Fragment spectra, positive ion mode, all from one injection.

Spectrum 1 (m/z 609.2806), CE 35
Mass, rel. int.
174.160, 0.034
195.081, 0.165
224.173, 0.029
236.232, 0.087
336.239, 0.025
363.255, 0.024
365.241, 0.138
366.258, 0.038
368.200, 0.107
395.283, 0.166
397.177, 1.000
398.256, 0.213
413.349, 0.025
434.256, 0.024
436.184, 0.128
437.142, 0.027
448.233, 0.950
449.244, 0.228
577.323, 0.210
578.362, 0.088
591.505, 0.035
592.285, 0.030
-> [M+H]+ of C33H40N2O9; best candidate, uncertain: Reserpine, COC(=O)C1C2CC3c4[nH]c5cc(OC)ccc5c4CCN3CC2CC(OC(=O)c2cc(OC)c(OC)c(OC)c2)C1OC. A better scan would help confirm this. Confidence 0.52. RT 3.5 min.
Annotated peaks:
- 195.081 = C14H11O+
- 368.200 = C26H26NO+
- 448.233 = C24H34NO7+ (C9H7NO2 lost)
Structure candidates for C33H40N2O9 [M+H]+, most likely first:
- Reserpine, COC(=O)C1C2CC3c4[nH]c5cc(OC)ccc5c4CCN3CC2CC(OC(=O)c2cc(OC)c(OC)c(OC)c2)C1OC 0.52
- Methoserpidine, COC(=O)C1C2CC3c4[nH]c5ccc(OC)cc5c4CCN3CC2CC(OC(=O)c2cc(OC)c(OC)c(OC)c2)C1OC 0.15
- other 0.33

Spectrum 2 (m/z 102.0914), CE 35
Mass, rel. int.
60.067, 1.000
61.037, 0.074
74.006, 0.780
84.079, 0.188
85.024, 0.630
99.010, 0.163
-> Tentative composition C5H12NO+. Much of the strong signal is not assigned to this ion. RT 3.5 min.

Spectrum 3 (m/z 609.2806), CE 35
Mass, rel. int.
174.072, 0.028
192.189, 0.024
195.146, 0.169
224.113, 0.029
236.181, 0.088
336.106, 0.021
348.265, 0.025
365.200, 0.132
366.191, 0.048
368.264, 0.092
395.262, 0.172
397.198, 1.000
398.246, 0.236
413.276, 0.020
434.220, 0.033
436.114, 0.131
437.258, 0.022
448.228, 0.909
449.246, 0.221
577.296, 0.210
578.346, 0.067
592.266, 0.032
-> [M+H]+ of C33H40N2O9; best candidate, uncertain: Reserpine, COC(=O)C1C2CC3c4[nH]c5cc(OC)ccc5c4CCN3CC2CC(OC(=O)c2cc(OC)c(OC)c(OC)c2)C1OC. A better scan would help confirm this. Confidence 0.52. RT 3.6 min.
Annotated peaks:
- 365.200 = C26H25N2+
- 366.191 = C19H28NO6+
- 398.246 = C28H32NO+
- 448.228 = C31H30NO2+ (C2H11NO7 lost)
Structure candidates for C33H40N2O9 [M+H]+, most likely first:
- Reserpine, COC(=O)C1C2CC3c4[nH]c5cc(OC)ccc5c4CCN3CC2CC(OC(=O)c2cc(OC)c(OC)c(OC)c2)C1OC 0.52
- Methoserpidine, COC(=O)C1C2CC3c4[nH]c5ccc(OC)cc5c4CCN3CC2CC(OC(=O)c2cc(OC)c(OC)c(OC)c2)C1OC 0.18
- other 0.30

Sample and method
Species named by the depositors: Cucurbita maxima
Acquired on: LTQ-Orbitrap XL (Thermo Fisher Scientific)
Sample: isolate: KDRI2022_SE67_CM0001; treatment: boiled; tissue: fruit; organism: Cucurbita maxima
Project: LC-MS analysis of boiled squash
